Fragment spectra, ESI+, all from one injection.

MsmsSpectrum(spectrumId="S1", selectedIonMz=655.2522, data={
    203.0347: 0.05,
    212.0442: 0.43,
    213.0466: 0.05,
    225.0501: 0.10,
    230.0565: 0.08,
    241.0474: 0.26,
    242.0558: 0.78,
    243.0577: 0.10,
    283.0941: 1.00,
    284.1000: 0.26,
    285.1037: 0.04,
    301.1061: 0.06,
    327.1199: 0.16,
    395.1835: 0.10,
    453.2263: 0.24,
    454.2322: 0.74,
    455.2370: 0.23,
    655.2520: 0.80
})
Tentative composition C36H40NaO10+. This scan alone may not settle the call. RT = 430 s

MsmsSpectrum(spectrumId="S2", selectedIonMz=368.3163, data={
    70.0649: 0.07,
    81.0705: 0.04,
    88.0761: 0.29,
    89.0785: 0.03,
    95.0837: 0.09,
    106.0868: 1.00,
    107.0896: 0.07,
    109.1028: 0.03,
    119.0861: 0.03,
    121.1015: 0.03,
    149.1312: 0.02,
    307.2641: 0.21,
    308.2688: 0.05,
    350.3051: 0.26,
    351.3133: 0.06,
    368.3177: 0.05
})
Losses from the precursor: H2O to 350.3051. Tentatively the lipid FA 18:2 amide of diethanolamine (C22H41NO3, [M+H]+). (p = 0.69). RT = 455 s

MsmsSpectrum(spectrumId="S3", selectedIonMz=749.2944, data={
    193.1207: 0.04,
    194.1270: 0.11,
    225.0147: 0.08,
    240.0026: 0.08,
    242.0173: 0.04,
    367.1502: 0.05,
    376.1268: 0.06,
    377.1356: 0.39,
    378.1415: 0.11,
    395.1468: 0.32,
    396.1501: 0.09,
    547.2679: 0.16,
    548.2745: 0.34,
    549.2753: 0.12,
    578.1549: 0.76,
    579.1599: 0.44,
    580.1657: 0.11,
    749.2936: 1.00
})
[M+Na]+ of C42H46O11; a weak lead is CC(=CCOc1c2c(cc3occc13)OC1(C=C2)OC(CCC(C)=CCOc2c3ccoc3cc3oc(=O)ccc23)C(C)(C)O1)CCC(O)C(C)(C)O or something close to it. Likely class: Coumarins and derivatives. (p = 0.51). RT = 476 s.
Structure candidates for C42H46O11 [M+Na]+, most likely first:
CC(=CCOc1c2c(cc3occc13)OC1(C=C2)OC(CCC(C)=CCOc2c3ccoc3cc3oc(=O)ccc23)C(C)(C)O1)CCC(O)C(C)(C)O, p=0.37
Paradisin A, CC(=CCOc1c2ccoc2cc2oc(=O)ccc12)CCC(OC(C)(C)C(O)CCC(C)=CCOc1c2ccoc2cc2oc(=O)ccc12)C(C)(C)O, p=0.19
CC(=CCOc1c2c(cc3ccoc13)OC1(C=C2)OC(CCC(C)=CCOc2c3ccoc3cc3oc(=O)ccc23)C(C)(C)O1)CCC(O)C(C)(C)O, p=0.04
something else, p=0.40

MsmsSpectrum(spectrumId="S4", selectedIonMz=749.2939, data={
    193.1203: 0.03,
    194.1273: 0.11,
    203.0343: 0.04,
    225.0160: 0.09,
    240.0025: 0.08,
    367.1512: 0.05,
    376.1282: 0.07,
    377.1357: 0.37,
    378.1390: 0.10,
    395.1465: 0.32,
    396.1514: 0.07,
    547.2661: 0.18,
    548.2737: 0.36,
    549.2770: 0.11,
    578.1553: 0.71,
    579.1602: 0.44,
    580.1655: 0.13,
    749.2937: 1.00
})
[M+Na]+ of C42H46O11; a weak lead is CC(=CCOc1c2c(cc3occc13)OC1(C=C2)OC(CCC(C)=CCOc2c3ccoc3cc3oc(=O)ccc23)C(C)(C)O1)CCC(O)C(C)(C)O or something close to it. Likely class: Coumarins and derivatives. (p = 0.51). RT = 478 s.
Structure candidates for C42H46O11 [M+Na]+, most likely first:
CC(=CCOc1c2c(cc3occc13)OC1(C=C2)OC(CCC(C)=CCOc2c3ccoc3cc3oc(=O)ccc23)C(C)(C)O1)CCC(O)C(C)(C)O, p=0.37
Paradisin A, CC(=CCOc1c2ccoc2cc2oc(=O)ccc12)CCC(OC(C)(C)C(O)CCC(C)=CCOc1c2ccoc2cc2oc(=O)ccc12)C(C)(C)O, p=0.19
CC(=CCOc1c2c(cc3ccoc13)OC1(C=C2)OC(CCC(C)=CCOc2c3ccoc3cc3oc(=O)ccc23)C(C)(C)O1)CCC(O)C(C)(C)O, p=0.04
something else, p=0.40

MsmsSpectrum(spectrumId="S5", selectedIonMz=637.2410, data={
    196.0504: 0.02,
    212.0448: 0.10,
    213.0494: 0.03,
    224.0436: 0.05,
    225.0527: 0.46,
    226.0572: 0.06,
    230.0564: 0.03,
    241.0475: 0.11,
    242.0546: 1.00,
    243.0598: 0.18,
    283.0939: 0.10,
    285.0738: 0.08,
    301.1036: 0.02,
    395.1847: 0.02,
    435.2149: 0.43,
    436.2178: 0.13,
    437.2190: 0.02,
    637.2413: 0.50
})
Tentative composition C36H38NaO9+. This scan alone may not settle the call. (p = 0.69). RT = 480 s

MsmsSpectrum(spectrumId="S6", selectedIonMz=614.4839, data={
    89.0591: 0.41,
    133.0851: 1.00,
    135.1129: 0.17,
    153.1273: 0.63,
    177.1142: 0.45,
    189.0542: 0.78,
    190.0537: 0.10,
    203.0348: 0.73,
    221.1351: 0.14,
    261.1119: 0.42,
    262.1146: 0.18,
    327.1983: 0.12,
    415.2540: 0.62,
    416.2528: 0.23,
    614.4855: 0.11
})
Tentative composition C31H68NO10+. (p = 0.52). RT = 487 s

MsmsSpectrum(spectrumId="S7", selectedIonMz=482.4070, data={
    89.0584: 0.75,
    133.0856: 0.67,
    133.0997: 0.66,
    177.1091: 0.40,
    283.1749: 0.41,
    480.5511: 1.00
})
Tentative composition C25H56NO7+. This scan alone may not settle the call. RT = 490 s

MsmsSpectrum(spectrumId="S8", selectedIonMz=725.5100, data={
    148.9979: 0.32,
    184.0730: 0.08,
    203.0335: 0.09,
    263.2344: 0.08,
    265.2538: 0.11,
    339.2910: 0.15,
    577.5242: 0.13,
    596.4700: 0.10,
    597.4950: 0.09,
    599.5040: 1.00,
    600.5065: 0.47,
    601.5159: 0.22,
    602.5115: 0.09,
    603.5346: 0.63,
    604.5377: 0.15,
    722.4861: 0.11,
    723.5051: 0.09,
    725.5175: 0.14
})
The ion is C41H74O8P+. This scan alone may not settle the call. RT = 547 s

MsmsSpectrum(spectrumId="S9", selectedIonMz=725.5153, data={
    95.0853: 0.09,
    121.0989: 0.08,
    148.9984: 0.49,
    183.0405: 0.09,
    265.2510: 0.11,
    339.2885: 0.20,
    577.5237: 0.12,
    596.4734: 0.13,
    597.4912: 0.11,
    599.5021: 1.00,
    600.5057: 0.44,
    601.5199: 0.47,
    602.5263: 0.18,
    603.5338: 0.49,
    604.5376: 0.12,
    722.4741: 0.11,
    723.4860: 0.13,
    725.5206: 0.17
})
[M+H]+ of C41H73O8P; a weak lead is CCCCCC=CCC=CCCCCCCCC(=O)OCC(COP(=O)(O)OCC)OC(=O)CCCCCCCC=CCC=CCCCCC or something close to it. (p = 0.51). RT = 551 s.
Structure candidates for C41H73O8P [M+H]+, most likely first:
CCCCCC=CCC=CCCCCCCCC(=O)OCC(COP(=O)(O)OCC)OC(=O)CCCCCCCC=CCC=CCCCCC, p=0.51
CCC=CCC=CCC=CCCCCCCCCCC(=O)OC(COC(=O)CCCCCCCC=CCCCCCC)COP(=O)(O)OCC, p=0.07
CCCCC=CCC=CCCCCCCCC(=O)OCC(COP(=O)(O)OCC)OC(=O)CCCCCCCC=CCC=CCCCCCC, p=0.03
something else, p=0.39

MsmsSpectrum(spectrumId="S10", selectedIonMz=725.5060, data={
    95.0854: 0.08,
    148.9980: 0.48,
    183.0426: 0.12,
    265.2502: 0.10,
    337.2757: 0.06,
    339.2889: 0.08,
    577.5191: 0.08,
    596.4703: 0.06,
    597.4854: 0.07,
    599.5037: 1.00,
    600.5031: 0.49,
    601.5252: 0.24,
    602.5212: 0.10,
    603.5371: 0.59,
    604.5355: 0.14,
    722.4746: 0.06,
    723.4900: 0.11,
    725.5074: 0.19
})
Fragments with one fitting formula: 95.0854 C7H11+. No confident formula. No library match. RT = 554 s

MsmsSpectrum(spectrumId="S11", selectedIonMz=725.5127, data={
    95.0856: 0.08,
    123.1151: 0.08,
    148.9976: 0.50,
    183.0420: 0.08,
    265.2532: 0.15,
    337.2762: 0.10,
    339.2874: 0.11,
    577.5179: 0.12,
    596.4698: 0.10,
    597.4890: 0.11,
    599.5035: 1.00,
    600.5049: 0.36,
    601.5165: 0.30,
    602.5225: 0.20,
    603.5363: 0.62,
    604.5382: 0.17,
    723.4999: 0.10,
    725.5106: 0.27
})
C41H74O8P+; most likely C41H73O8P as [M+H]+. No structure assigned. (p = 0.89). RT = 565 s.
Structure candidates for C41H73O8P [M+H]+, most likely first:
CCCCCC=CCC=CCCCCCCCC(=O)OCC(COP(=O)(O)OCC)OC(=O)CCCCCCCC=CCC=CCCCCC, p=0.30
CCC=CCC=CCC=CCCCCCCCCCC(=O)OC(COC(=O)CCCCCCCC=CCCCCCC)COP(=O)(O)OCC, p=0.09
something else, p=0.61

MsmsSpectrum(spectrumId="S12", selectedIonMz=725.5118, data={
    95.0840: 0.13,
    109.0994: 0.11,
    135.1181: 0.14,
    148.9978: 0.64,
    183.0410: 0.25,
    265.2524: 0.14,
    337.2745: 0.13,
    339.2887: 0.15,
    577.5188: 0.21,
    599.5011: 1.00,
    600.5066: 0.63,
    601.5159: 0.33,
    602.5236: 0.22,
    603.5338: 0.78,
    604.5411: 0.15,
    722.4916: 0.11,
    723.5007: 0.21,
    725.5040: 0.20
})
[M+H]+ of C41H73O8P; a weak lead is CCCCCC=CCC=CCCCCCCCC(=O)OCC(COP(=O)(O)OCC)OC(=O)CCCCCCCC=CCC=CCCCCC or something close to it. (p = 0.51). RT = 567 s.
Structure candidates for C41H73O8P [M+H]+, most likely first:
CCCCCC=CCC=CCCCCCCCC(=O)OCC(COP(=O)(O)OCC)OC(=O)CCCCCCCC=CCC=CCCCCC, p=0.51
CCC=CCC=CCC=CCCCCCCCCCC(=O)OC(COC(=O)CCCCCCCC=CCCCCCC)COP(=O)(O)OCC, p=0.07
CCCCC=CCC=CCCCCCCCC(=O)OCC(COP(=O)(O)OCC)OC(=O)CCCCCCCC=CCC=CCCCCCC, p=0.03
something else, p=0.39

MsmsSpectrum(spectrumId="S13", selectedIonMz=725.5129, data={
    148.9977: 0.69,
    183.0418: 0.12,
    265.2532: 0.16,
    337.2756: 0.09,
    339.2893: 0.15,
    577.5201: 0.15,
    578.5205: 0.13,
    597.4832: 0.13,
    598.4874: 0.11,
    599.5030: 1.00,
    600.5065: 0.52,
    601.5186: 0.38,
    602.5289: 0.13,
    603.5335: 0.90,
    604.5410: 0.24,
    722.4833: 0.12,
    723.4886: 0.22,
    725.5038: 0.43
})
[M+H]+ of C41H73O8P; a weak lead is CCCCCC=CCC=CCCCCCCCC(=O)OCC(COP(=O)(O)OCC)OC(=O)CCCCCCCC=CCC=CCCCCC or something close to it. (p = 0.51). RT = 599 s.
Structure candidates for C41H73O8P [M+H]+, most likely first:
CCCCCC=CCC=CCCCCCCCC(=O)OCC(COP(=O)(O)OCC)OC(=O)CCCCCCCC=CCC=CCCCCC, p=0.51
CCC=CCC=CCC=CCCCCCCCCCC(=O)OC(COC(=O)CCCCCCCC=CCCCCCC)COP(=O)(O)OCC, p=0.07
CCCCC=CCC=CCCCCCCCC(=O)OCC(COP(=O)(O)OCC)OC(=O)CCCCCCCC=CCC=CCCCCCC, p=0.03
something else, p=0.39

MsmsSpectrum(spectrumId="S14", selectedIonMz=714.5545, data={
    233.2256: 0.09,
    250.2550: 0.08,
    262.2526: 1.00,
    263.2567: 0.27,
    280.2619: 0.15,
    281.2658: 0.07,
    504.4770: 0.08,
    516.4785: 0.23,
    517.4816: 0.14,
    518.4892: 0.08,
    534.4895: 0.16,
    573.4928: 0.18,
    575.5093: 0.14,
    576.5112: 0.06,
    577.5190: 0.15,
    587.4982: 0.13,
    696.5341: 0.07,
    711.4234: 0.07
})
Losses from the precursor: C6H12O6 to 534.4895. Tentatively the lipid HexCer 34:2;O3 (C40H75NO9, [M+H]+). (p = 0.51). RT = 601 s

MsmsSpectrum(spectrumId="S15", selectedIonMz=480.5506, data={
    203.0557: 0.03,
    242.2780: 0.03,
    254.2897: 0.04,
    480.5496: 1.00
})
Tentative composition C33H70N+. RT = 613 s

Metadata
Source given for the study: food metagenome
Instrument: maXis
Material: polluted orange inner piece (proximal to pollution on outer skin)
Extract: ethanol
Treatment: raw
Method: dilution 1x
Study: GFOP - Food - Plate16 fruit/veg
